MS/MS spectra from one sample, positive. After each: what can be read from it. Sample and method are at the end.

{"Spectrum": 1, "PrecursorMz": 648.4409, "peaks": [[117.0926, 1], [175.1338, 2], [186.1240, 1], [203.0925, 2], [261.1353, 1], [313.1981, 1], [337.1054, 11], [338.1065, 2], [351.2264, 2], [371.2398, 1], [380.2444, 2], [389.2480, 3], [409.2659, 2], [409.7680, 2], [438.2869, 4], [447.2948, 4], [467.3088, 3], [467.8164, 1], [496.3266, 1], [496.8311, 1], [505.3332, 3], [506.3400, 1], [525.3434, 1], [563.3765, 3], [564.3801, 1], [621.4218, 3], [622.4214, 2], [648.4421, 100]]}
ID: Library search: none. Formula candidates: C37H63NO6P+ (score 0.09, explains 92%). It comes off at 653 s.

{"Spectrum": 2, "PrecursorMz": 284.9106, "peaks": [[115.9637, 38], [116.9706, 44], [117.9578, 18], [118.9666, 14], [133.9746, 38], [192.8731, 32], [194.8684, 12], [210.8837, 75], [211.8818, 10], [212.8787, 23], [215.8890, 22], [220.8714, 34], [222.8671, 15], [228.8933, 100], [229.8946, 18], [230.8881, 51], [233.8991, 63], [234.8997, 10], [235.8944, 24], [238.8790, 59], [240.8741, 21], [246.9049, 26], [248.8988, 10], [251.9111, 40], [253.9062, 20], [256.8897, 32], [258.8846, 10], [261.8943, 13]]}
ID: Reads as inorganic or metal-containing ion. It comes off at 656 s.

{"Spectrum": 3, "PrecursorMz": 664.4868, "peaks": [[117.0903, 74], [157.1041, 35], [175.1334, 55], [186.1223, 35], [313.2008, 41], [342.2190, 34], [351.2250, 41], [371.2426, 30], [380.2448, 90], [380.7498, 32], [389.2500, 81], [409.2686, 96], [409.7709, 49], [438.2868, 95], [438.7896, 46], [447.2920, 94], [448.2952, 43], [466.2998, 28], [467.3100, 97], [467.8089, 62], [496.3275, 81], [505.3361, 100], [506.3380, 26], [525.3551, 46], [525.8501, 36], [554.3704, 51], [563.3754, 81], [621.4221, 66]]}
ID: Best ion formula, uncertain: C35H71NO8P+. Another ion of the same compound would help confirm this. It comes off at 670 s.

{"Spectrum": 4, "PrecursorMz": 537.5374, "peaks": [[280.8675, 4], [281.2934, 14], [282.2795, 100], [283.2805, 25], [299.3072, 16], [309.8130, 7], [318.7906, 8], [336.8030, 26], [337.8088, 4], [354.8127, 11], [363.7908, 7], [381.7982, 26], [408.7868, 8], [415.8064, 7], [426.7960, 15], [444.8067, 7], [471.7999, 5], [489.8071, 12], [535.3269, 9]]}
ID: Tentatively N-[2-(hexadecanoylamino)ethyl]hexadecanamide, CCCCCCCCCCCCCCCC(=O)NCCNC(=O)CCCCCCCCCCCCCCC or a related isomer (C34H68N2O2, [M+H]+). Likely class: Fatty Acyls. It comes off at 678 s.
Annotated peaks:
- 281.2934 C18H37N2+
- 282.2795 C18H36NO+
- 299.3072 C18H39N2O+
Possible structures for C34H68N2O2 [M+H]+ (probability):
- N-[2-(hexadecanoylamino)ethyl]hexadecanamide, CCCCCCCCCCCCCCCC(=O)NCCNC(=O)CCCCCCCCCCCCCCC, p=0.65
- other, p=0.35

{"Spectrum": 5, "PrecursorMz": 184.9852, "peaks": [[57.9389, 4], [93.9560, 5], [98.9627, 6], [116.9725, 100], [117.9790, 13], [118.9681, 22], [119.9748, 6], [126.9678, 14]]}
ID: Reads as inorganic or metal-containing ion. It comes off at 682 s.

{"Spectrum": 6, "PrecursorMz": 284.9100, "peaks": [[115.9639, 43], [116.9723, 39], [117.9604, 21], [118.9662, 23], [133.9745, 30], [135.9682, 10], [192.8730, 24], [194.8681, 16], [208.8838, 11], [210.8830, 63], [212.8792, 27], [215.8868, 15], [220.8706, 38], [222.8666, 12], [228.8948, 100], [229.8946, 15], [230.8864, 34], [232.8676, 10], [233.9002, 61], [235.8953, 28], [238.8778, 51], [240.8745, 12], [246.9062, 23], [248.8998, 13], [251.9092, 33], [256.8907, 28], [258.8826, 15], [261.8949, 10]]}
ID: Reads as inorganic or metal-containing ion. It comes off at 689 s.

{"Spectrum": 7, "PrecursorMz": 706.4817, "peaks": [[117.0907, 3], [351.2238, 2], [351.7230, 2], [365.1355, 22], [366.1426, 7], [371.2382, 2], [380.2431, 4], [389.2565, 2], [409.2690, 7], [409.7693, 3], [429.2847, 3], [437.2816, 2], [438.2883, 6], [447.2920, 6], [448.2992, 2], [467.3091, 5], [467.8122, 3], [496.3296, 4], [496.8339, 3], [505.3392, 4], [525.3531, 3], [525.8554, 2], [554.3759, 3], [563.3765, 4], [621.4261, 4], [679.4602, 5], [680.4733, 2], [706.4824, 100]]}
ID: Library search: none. Formula candidates: C40H69NO7P+ (score 0.21, explains 88%). It comes off at 701 s.

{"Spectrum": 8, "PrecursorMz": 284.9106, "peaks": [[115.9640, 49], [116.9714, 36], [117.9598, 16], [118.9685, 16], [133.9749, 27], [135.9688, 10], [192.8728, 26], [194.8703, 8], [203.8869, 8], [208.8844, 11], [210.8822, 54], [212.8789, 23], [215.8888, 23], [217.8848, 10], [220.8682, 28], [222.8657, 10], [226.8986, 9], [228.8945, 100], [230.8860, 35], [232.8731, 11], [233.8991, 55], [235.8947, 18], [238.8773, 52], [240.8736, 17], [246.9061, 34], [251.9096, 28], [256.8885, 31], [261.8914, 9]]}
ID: Reads as inorganic or metal-containing ion. It comes off at 719 s.

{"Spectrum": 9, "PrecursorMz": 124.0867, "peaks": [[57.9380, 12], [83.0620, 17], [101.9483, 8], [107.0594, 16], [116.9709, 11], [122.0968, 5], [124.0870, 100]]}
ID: Composition C6H10N3+; not identified further. It comes off at 732 s.

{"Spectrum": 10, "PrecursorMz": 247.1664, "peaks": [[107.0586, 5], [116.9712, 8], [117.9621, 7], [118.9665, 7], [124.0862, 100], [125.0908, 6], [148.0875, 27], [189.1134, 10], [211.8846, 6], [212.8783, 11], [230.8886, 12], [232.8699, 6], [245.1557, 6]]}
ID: Likely formula C6H9N3 ([2M+H]+, ion C12H19N6+). Another ion of the same compound would help confirm this. It comes off at 732 s.
Annotated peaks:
- 124.0862 C6H10N3+ loss of C6H9N3
- 148.0875 C8H10N3+ loss of C4H9N3
- 189.1134 C10H13N4+ loss of C2H6N2

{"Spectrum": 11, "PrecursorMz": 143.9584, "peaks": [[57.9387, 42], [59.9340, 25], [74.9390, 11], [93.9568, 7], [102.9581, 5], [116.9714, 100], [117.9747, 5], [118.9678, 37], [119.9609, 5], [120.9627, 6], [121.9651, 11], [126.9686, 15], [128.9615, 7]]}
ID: Reads as inorganic or metal-containing ion. It comes off at 734 s.

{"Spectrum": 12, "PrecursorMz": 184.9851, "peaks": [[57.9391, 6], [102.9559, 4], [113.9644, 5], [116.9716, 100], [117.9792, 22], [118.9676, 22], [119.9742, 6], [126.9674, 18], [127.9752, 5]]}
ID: Reads as inorganic or metal-containing ion. It comes off at 734 s.

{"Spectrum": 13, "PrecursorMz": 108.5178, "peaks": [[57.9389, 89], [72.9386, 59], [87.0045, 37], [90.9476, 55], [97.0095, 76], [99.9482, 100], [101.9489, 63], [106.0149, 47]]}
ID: Reads as inorganic or metal-containing ion. A better scan would help confirm this. It comes off at 734 s.

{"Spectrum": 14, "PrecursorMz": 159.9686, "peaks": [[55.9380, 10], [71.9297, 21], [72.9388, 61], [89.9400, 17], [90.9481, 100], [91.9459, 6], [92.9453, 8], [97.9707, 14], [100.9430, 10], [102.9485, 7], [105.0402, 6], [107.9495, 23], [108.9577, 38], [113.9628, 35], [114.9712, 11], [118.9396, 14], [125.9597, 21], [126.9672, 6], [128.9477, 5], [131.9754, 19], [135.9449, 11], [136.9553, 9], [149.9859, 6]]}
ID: Reads as inorganic or metal-containing ion. It comes off at 743 s.

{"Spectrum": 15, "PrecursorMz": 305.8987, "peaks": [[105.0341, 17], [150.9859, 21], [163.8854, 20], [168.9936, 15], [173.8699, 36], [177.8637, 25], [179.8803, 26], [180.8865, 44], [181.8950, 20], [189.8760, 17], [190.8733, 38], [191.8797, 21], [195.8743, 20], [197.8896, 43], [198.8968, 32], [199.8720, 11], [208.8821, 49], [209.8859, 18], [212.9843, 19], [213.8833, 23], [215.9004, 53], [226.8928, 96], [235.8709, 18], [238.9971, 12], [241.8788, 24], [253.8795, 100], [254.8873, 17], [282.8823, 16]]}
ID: Reads as inorganic or metal-containing ion. It comes off at 744 s.

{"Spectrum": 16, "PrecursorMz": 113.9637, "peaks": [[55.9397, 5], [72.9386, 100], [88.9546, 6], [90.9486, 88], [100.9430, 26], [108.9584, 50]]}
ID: Reads as inorganic or metal-containing ion. It comes off at 745 s.

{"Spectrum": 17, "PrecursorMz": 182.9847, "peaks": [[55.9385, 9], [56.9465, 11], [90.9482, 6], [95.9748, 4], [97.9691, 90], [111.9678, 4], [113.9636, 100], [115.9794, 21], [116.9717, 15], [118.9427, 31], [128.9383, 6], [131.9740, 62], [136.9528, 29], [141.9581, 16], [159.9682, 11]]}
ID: Reads as inorganic or metal-containing ion. It comes off at 747 s.

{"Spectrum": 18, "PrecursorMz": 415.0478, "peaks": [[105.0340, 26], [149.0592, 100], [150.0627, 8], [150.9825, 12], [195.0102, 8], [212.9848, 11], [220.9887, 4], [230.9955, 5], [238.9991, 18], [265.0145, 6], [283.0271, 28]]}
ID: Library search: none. Formula candidates: C15H15N2O10S+ (score 0.11, explains 100%). It comes off at 747 s.

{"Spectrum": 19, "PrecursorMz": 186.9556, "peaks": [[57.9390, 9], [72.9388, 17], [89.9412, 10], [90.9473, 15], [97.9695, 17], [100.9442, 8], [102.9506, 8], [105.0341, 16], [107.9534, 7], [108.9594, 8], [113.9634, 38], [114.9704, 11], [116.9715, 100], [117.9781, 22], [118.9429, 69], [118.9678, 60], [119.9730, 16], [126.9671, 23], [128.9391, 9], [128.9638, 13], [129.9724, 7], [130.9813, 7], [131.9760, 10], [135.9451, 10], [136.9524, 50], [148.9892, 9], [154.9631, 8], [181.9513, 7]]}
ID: Reads as inorganic or metal-containing ion. It comes off at 748 s.

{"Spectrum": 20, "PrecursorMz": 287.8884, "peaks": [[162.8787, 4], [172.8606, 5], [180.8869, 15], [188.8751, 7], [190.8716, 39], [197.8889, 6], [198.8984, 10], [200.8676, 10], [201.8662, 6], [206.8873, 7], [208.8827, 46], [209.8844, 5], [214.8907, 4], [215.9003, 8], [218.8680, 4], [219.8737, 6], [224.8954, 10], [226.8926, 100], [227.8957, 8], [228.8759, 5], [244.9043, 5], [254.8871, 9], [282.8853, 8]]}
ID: Reads as inorganic or metal-containing ion. It comes off at 749 s.

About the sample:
Organism: Homo sapiens
Acquired on: maXis
Preparation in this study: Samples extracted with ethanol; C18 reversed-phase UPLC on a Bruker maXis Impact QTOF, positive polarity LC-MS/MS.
Clinical group: healthy late preterm infant
Material: skin swab
Method: C18 RP-UPLC maXis Impact positive mode
Tags: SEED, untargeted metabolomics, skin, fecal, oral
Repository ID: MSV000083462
